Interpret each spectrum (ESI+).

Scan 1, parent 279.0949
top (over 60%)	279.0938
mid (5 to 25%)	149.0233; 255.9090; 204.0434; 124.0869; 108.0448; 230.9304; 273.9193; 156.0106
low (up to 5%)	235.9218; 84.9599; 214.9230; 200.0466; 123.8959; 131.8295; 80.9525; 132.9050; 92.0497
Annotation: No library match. No confident formula. By mass alone: 124.0869 C6H10N3+, 108.0448 C6H6NO+, 92.0497 C6H6N+. RT = 171 s

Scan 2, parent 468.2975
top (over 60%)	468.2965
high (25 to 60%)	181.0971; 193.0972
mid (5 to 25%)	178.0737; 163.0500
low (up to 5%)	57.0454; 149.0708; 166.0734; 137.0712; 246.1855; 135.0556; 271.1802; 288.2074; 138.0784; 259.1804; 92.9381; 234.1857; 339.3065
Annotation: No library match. Formula candidates: C26H38N5O3+ 0.12. By mass alone: 57.0454 C2H5N2+. RT = 293 s

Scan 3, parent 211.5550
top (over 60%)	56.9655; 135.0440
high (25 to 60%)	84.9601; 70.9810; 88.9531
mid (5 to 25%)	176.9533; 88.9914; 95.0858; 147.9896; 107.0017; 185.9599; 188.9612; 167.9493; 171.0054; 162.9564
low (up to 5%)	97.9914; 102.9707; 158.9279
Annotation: Likely inorganic or metal-containing ion. RT = 318 s

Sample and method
Acquired on: Q Exactive Plus
Method: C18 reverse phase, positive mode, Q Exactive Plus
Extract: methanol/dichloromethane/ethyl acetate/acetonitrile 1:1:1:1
Setting: city: Rancho Cordova
State: CA
Material: backyard soil
Data set: Universtiy of Oklahoma USA soils 2019
Keywords: soil, citizen science
